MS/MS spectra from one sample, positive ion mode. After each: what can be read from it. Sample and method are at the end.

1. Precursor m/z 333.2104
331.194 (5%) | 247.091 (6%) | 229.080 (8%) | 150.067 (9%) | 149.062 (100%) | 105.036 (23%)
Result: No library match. Ranked ion formulas (unconfirmed): C17H33O4S+, score 0.21. RT 5.9 min.

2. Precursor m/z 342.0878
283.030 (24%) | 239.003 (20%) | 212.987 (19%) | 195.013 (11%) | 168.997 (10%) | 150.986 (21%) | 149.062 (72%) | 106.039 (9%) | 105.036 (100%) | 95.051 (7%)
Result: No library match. No formula scored well. RT 6.0 min.

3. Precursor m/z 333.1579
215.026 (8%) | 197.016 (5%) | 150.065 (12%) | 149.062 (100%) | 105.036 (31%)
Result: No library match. Ranked ion formulas (unconfirmed): C14H26N2O5P+, score 0.13. RT 6.0 min.

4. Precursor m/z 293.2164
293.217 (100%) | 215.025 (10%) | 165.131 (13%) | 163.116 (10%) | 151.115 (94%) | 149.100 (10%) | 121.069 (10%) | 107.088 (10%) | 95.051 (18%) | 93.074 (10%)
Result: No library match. No formula scored well. Fragments with one fitting formula: 107.088 C8H11+, 95.051 C6H7O+. RT 6.2 min.

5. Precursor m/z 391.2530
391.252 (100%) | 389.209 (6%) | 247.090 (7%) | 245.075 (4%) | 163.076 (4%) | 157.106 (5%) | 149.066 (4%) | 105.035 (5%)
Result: Tentative composition C23H35O5+. This scan alone may not settle the call. RT 6.3 min.

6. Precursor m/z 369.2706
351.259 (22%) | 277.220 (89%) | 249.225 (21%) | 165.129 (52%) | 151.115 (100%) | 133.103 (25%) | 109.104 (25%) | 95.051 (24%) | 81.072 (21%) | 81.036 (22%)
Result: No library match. No formula scored well. Precursor loses H2O to 351.259. RT 6.4 min.

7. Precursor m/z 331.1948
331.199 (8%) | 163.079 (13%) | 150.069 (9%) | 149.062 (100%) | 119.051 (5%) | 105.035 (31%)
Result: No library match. Ranked ion formulas (unconfirmed): C17H31O4S+, score 0.17. RT 6.5 min.

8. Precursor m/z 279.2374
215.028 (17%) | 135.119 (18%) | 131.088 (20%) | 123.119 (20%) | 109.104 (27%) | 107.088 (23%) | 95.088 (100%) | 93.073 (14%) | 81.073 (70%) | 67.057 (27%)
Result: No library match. No formula scored well. RT 6.5 min.

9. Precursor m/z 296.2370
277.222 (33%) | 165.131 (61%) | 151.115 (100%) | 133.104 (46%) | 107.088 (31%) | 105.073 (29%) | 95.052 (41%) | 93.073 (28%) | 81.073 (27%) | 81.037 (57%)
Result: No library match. No formula scored well. RT 6.8 min.

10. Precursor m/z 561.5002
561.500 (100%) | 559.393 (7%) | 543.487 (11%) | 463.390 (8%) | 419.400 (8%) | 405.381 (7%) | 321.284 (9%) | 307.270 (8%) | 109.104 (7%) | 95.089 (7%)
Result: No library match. No formula scored well. Precursor loses H2O to 543.487. RT 6.8 min.

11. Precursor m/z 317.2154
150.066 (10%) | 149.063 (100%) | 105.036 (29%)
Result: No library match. Ranked ion formulas (unconfirmed): C17H33O3S+, score 0.34. RT 6.9 min.

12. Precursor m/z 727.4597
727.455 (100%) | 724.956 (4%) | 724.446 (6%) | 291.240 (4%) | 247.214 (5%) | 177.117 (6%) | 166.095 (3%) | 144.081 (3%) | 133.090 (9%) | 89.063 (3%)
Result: Tentative composition C37H68NaO12+. Another ion of the same compound would help confirm this. RT 6.9 min.

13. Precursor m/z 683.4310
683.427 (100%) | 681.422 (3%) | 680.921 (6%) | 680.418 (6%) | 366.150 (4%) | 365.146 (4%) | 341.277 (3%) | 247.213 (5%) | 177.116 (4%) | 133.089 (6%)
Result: Tentative composition C35H64NaO11+. This scan alone may not settle the call. RT 7.0 min.

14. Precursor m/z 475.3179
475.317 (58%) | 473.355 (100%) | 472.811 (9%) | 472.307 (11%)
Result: Tentative composition C27H43N2O5+. The call may need more than this one scan. Much of the strong signal is not assigned to this ion. RT 7.1 min.

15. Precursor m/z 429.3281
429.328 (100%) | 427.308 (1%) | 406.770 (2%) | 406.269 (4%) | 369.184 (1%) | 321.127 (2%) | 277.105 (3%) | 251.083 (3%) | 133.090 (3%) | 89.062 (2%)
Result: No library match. No formula scored well. RT 7.2 min.

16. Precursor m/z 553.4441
551.367 (39%) | 371.235 (10%) (C15H35N2O8+) | 327.210 (9%) (C13H31N2O7+) | 221.145 (8%) | 177.116 (48%) | 144.081 (10%) (C10H10N+) | 133.089 (100%) | 89.063 (55%) | 85.103 (12%) | 71.089 (7%)
Result: Tentative composition C28H61N2O8+. Another ion of the same compound would help confirm this. RT 7.3 min.

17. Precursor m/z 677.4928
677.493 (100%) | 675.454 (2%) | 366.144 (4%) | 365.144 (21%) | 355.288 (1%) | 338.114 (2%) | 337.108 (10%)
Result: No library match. Ranked ion formulas (unconfirmed): C40H70O6P+, score 0.11. RT 7.7 min.

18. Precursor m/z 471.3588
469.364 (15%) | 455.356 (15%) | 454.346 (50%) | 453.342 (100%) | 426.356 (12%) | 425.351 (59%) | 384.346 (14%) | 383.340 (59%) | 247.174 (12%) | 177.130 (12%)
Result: Tentative composition C29H47N2O3+. This scan alone may not settle the call. RT 7.8 min.

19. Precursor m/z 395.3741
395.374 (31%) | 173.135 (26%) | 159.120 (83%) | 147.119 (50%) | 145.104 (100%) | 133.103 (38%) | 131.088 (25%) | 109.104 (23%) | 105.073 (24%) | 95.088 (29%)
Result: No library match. No formula scored well. RT 7.9 min.

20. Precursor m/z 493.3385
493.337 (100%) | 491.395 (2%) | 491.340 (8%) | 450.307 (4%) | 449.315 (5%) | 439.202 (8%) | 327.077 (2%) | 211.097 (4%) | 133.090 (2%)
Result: Tentative composition C29H46N2NaO3+. Another ion of the same compound would help confirm this. RT 8.0 min.

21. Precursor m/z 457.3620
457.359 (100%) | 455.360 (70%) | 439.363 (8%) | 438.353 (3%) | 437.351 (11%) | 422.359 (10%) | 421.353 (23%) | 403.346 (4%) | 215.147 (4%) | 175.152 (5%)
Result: Tentative composition C30H47O3+. What was isolated is the M+2 isotope of that ion. RT 8.0 min.

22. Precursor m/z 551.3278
551.327 (100%) (C33H44FN2O4+ precursor) | 549.388 (3%) | 549.313 (6%) | 548.368 (2%) | 495.266 (4%) (C29H36FN2O4+) | 478.258 (3%) | 477.255 (9%) (C29H34FN2O3+) | 451.280 (6%) | 450.263 (2%) | 449.257 (10%)
Result: Ion C33H44FN2O4+, likely [M+H]+ of C33H43FN2O4; structure open. This scan alone may not settle the call. RT 8.4 min.
Structure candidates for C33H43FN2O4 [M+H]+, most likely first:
  Cc1nc2c(cc(C3CCC(C)(C)CC3)n2C)c(-c2cc(F)c3c(c2C)CCCO3)c1C(OC(C)(C)C)C(=O)O 0.27
  other 0.73

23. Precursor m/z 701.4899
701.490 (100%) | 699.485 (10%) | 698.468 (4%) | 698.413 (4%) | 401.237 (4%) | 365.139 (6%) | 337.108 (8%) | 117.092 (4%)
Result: Tentative composition C36H70NaO11+. This scan alone may not settle the call. RT 8.5 min.

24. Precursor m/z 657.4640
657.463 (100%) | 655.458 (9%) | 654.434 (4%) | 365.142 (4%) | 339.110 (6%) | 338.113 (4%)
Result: Tentative composition C34H66NaO10+. This scan alone may not settle the call. RT 8.5 min.

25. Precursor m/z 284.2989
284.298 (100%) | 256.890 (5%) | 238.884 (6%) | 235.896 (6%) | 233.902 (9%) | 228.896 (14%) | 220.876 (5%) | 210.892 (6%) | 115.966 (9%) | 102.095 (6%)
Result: Likely inorganic or metal-containing ion. RT 8.5 min.

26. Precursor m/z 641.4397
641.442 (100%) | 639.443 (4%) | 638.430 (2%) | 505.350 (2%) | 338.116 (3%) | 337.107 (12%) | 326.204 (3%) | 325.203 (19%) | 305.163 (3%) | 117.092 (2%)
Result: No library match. Ranked ion formulas (unconfirmed): C37H62NaO7+, score 0.16; C39H61O7+, score 0.11. RT 8.6 min.

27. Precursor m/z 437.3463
437.346 (100%) (C30H45O2+ precursor) | 423.369 (5%) | 419.336 (3%) (C30H43O+) | 287.239 (14%) (C20H31O+) | 235.170 (3%) (C15H23O2+) | 233.191 (8%) (C16H25O+) | 177.165 (4%) (C13H21+) | 163.115 (4%) | 149.098 (6%) (C10H13O+) | 135.119 (8%) (C10H15+)
Result: The ion is C30H45O2+. Class: Prenol lipids. This scan alone may not settle the call. RT 8.9 min.

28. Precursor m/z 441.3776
441.378 (100%) (C30H49O2+ precursor) | 438.349 (5%) | 423.367 (3%) (C30H47O+) | 287.240 (10%) (C20H31O+) | 235.172 (5%) (C15H23O2+) | 233.191 (5%) (C16H25O+) | 191.181 (3%) (C14H23+) | 189.165 (4%) (C14H21+) | 149.098 (6%) (C10H13O+) | 135.118 (5%) (C10H15+)
Result: Tentative composition C30H49O2+. This scan alone may not settle the call. RT 8.9 min.
Structure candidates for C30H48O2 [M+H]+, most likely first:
  11-oxo-alpha-amyrin, CC1CCC2(C)CCC3(C)C(=CC(=O)C4C5(C)CCC(O)C(C)(C)C5CCC43C)C2C1C 0.11
  11-oxo-beta-amyrin, CC1(C)CCC2(C)CCC3(C)C(=CC(=O)C4C5(C)CCC(O)C(C)(C)C5CCC43C)C2C1 0.09
  other 0.80

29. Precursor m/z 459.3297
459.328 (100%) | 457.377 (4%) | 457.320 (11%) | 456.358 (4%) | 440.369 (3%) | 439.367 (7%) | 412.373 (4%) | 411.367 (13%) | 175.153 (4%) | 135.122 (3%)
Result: Tentative composition C30H44NaO2+. Another ion of the same compound would help confirm this. RT 8.9 min.

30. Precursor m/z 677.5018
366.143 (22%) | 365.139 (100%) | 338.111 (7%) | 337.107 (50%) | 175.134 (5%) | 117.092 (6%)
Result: Tentative composition C37H70N2NaO7+. This scan alone may not settle the call. RT 9.0 min.

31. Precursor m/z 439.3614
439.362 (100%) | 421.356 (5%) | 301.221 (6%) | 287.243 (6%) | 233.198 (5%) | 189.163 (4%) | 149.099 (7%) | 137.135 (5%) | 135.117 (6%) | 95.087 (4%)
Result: The ion is C30H47O2+. This scan alone may not settle the call. RT 9.1 min.

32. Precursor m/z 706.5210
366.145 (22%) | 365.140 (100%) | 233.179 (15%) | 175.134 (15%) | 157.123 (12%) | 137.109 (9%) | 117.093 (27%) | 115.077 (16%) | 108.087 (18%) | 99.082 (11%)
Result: Tentative composition C41H73NO6P+. Another ion of the same compound would help confirm this. RT 9.2 min.

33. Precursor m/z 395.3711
395.371 (97%) (C29H47+ precursor) | 159.119 (90%) | 147.119 (55%) (C11H15+) | 145.103 (100%) (C11H13+) | 133.101 (53%) (C10H13+) | 131.086 (32%) (C10H11+) | 119.086 (25%) (C9H11+) | 107.088 (26%) (C8H11+) | 95.087 (26%) (C7H11+) | 81.072 (36%)
Result: Tentative composition C29H47+. RT 9.2 min.
Structure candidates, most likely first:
  Ikshusterol, CCC(CCC(C)C1CCC2C3C(O)C=C4CC(O)CCC4(C)C3CCC12C)C(C)C as [M+H-2H2O]+ 0.19
  Stigmast-4-ene-3,6-diol, CCC(CCC(C)C1CCC2C3CC(O)C4=CC(O)CCC4(C)C3CCC12C)C(C)C as [M+H-2H2O]+ 0.04
  CCC(CCC(C)C1CCC2C3C=CC4=CC=CCC4(C)C3CCC12C)C(C)C as [M+H]+ 0.04
  other 0.73

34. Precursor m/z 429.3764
429.376 (100%) (C29H49O2+ precursor) | 411.366 (22%) (C29H47O+) | 393.354 (12%) (C29H45+) | 271.206 (5%) (C19H27O+) | 177.129 (5%) (C12H17O+) | 175.114 (9%) (C12H15O+) | 159.116 (5%) (C12H15+) | 157.103 (6%) (C12H13+) | 145.103 (5%) (C11H13+) | 95.089 (5%)
Result: Ion C29H49O2+, likely [M+H]+ of C29H48O2; structure open. RT 9.4 min.
Structure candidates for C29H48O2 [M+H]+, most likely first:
  CCC(CCC(C)C1CCC2C3C(=O)C=C4CC(O)CCC4(C)C3CCC12C)C(C)C 0.12
  CCC(CCC(C)C1CCC2C3C(C=O)=C4CC(O)CCC4(C)C3CCC12C)C(C)C 0.08
  Stigmastane-3,6-dione, CCC(CCC(C)C1CCC2C3CC(=O)C4CC(=O)CCC4(C)C3CCC12C)C(C)C 0.04
  other 0.76

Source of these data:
Organism or sample type: Homo sapiens
MS platform: maXis
Study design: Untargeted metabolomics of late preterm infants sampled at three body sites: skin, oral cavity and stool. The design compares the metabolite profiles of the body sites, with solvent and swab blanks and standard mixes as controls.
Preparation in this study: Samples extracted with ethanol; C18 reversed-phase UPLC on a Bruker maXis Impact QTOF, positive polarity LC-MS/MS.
Method: C18 RP-UPLC maXis Impact positive mode
Clinical group: healthy late preterm infant
Material: skin swab
